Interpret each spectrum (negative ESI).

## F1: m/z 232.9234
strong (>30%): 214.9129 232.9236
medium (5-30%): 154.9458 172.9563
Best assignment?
Likely inorganic or metal-containing ion. Retention time: 242 s. Energy setting: 30.

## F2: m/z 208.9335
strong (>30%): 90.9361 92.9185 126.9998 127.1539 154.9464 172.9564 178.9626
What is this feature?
Best ion formula, uncertain: C7H4Cl3O-. A better scan would help confirm this. Much of the strong signal is not assigned to this ion. Retention time: 242 s. Energy setting: 30.

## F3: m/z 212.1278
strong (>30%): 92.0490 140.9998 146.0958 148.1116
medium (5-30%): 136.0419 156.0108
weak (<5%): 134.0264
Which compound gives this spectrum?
Precursor loses CH2O2 + H2O to 148.1116. Candidate ion formulas, none certain: C11H18NO3-, score 0.76. If right, neutral C11H19NO3, [M-H]-. Assuming C11H18NO3-: fragment formulas: 148.1116 C10H14N-, 146.0958 C10H12N-, 92.0490 C6H6N-. The spectrum may be mixed. Retention time: 243 s. Energy setting: 30.

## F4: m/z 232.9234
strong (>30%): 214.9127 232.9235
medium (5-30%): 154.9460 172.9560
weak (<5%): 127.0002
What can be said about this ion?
Likely inorganic or metal-containing ion. Retention time: 244 s. Energy setting: 30.

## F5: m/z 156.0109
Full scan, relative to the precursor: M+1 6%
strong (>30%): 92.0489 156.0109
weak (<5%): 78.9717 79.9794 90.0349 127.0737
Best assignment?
Candidate ion formulas, none certain: C6H6NO2S-, score 0.66. If right, neutral C6H7NO2S, [M-H]-. Retention time: 245 s. Energy setting: 30.

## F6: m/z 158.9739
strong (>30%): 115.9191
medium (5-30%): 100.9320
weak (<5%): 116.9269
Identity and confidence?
Likely inorganic or metal-containing ion. Retention time: 245 s. Energy setting: 30.

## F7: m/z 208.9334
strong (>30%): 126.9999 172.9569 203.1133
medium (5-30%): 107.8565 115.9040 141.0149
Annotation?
Likely magnesium adduct ion: MgC3H2O7Cl-. Retention time: 246 s. Energy setting: 30.

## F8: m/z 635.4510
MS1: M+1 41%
strong (>30%): 71.0122 [C3H3O2-] 72.0221 89.0230 [C3H5O3-] 101.0229 [C4H5O3-] 104.0256 [C7H4O-•] 113.0221 157.0461 451.4531
Best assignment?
Composition C37H63O8-; not identified further. A better scan would help confirm this. Retention time: 246 s. Energy setting: 30.
Ranked candidates for C36H62O6 [M+HCOO]-: CCC(CCC(C)C1CCC2(C)C3CC=C4CC(OC5OC(CO)C(O)C(O)C5O)CCC4(C)C3CCC12C)C(C)C, p=0.06; CCC(CCC(C)C1CCCC2C3CC=C4CC(OC5OC(CO)C(O)C(O)C5O)CCC4(C)C3CCC12C)C(C)C, p=0.04; CCC(CCC(C)C1(C)CCC2C3CC=C4CC(OC5OC(CO)C(O)C(O)C5O)CCC4(C)C3CCC21C)C(C)C, p=0.03; not listed, p=0.87

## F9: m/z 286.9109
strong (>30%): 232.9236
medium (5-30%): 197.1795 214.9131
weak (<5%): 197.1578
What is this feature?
Likely metal adduct ion. Retention time: 247 s. Energy setting: 30.

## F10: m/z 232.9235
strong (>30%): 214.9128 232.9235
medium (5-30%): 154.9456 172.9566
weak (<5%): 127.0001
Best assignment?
Likely inorganic or metal-containing ion. Retention time: 247 s. Energy setting: 30.

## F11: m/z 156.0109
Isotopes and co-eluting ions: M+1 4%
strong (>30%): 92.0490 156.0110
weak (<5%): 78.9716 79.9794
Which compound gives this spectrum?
Candidate ion formulas, none certain: C6H6NO2S-, score 0.62. If right, neutral C6H7NO2S, [M-H]-. Retention time: 247 s. Energy setting: 30.

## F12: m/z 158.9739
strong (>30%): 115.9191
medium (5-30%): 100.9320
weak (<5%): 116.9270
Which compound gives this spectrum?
Likely inorganic or metal-containing ion. Retention time: 248 s. Energy setting: 30.

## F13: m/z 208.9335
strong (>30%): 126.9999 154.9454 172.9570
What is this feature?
Likely inorganic or metal-containing ion. A better scan would help confirm this. Retention time: 248 s. Energy setting: 30.

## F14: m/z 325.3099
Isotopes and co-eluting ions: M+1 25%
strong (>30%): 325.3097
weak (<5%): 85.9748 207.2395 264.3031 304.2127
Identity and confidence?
Best ion formula, uncertain: C21H41O2-. Retention time: 248 s. Energy setting: 30.

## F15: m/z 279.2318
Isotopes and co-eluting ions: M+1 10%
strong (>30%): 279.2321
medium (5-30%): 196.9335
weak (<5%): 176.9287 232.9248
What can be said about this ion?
Best ion formula, uncertain: C18H31O2-. Retention time: 248 s. Energy setting: 30.

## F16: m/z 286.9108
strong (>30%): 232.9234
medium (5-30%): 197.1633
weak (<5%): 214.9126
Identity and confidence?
Likely inorganic or metal-containing ion. Retention time: 249 s. Energy setting: 30.

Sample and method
Source: Homo sapiens
Acquired on: Thermo Q Exactive Plus Orbitrap
Study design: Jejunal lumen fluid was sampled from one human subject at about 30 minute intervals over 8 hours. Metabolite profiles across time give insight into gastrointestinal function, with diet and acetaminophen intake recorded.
Material: jejunum lumen supernatant
Time: time point 8
Method: CSH, negative mode
Sample metadata: factor: Time point 8
Project: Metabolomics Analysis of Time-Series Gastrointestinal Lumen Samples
